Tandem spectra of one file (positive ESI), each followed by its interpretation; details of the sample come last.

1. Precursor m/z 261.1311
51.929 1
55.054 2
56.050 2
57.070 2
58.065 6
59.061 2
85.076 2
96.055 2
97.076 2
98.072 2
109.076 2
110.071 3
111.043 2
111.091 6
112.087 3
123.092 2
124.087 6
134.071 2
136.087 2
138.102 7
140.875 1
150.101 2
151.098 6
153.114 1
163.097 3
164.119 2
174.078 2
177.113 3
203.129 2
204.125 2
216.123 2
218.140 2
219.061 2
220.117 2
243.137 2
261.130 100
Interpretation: Low-mass fragments fit 138.102 C7H12N3+, 124.087 C6H10N3+, 111.091 C6H11N2+. Formula: undetermined. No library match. Retention time: 11.4 min.

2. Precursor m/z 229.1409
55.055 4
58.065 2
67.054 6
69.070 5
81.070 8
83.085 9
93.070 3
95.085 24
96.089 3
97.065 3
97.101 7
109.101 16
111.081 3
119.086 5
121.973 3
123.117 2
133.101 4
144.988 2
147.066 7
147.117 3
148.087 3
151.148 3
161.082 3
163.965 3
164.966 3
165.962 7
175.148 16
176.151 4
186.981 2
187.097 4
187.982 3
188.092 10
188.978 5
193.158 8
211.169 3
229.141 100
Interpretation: Low-mass fragments fit 148.087 C8H10N3+, 58.065 C3H8N+. Formula: undetermined. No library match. Retention time: 11.5 min.

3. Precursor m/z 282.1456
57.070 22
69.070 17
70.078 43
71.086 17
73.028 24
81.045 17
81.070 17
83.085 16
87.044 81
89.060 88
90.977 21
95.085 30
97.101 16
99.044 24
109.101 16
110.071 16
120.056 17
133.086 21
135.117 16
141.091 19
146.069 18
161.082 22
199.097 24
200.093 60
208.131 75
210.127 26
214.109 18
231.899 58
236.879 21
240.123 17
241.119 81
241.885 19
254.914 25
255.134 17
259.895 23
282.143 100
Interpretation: Precursor loses HCN to 255.134. Low-mass fragments fit 95.085 C7H11+, 89.060 C4H9O2+, 87.044 C4H7O2+. Formula: undetermined. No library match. Retention time: 11.4 min.

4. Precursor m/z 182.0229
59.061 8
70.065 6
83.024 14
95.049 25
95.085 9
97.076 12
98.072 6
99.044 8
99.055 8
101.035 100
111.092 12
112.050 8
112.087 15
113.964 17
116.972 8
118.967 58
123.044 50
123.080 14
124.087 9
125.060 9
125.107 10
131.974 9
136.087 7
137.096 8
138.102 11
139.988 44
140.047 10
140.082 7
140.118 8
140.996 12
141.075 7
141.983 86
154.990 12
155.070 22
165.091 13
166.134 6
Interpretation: Low-mass fragments fit 101.035 C3H5N2O2+, 99.044 C5H7O2+, 59.061 C2H7N2+. Formula: undetermined. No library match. Retention time: 11.5 min.

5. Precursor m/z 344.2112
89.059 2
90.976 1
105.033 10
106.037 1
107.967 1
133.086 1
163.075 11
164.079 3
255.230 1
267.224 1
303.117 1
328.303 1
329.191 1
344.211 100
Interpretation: Low-mass fragments fit 133.086 C6H13O3+, 89.059 C4H9O2+. Formula: undetermined. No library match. Retention time: 11.4 min.

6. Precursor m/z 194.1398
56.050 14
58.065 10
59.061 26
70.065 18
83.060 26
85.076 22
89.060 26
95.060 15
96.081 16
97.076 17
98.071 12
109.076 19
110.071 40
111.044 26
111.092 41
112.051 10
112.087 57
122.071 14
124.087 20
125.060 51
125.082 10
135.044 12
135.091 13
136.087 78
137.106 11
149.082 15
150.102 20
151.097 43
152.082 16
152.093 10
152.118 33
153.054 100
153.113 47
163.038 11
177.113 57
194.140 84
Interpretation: Precursor loses NH3 to 177.113, C2H7N to 149.082. Fragments: 153.113 C7H13N4+, 151.097 C7H11N4+, 136.087 C7H10N3+, 112.087 C5H10N3+. Ion formula probably C9H16N5+. Retention time: 11.3 min.

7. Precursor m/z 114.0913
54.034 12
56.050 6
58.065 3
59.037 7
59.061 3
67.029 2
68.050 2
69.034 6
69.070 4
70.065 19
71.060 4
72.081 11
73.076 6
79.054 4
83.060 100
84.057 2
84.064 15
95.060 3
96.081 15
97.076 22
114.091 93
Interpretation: Precursor loses H2O to 96.081, C2H2O to 72.081. Main product ions: 96.081 C6H10N+, 72.081 C4H10N+, 70.065 C4H8N+, 69.034 C4H5O+, 56.050 C3H6N+, 54.034 C3H4N+. C6H12NO+; most likely C6H11NO as [M+H]+. No structure assigned. Retention time: 11.4 min.

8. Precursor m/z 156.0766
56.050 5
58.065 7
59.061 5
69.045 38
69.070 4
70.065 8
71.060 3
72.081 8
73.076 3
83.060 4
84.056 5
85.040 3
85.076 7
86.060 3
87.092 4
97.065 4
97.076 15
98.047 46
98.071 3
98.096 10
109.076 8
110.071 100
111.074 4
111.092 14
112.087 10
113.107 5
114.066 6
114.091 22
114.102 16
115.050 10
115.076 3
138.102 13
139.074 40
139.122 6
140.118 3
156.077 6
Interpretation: Precursor loses CH2O2 to 110.071. Likely histidine, NC(Cc1c[nH]cn1)C(=O)O (C6H9N3O2, [M+H]+). Retention time: 11.5 min.
Chance of each structure for C6H9N3O2 [M+H]+: histidine, NC(Cc1c[nH]cn1)C(=O)O, p=76%; other, p=24%

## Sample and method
Source given for the study: built environment
Mass spectrometer: Q Exactive
Sample metadata: method: C18 positive ESI Q Exactive Plus; setting: office building; surface location: WomensRestroom_DoorHandle; material: metal surface swab; extract: 50% ethanol
Data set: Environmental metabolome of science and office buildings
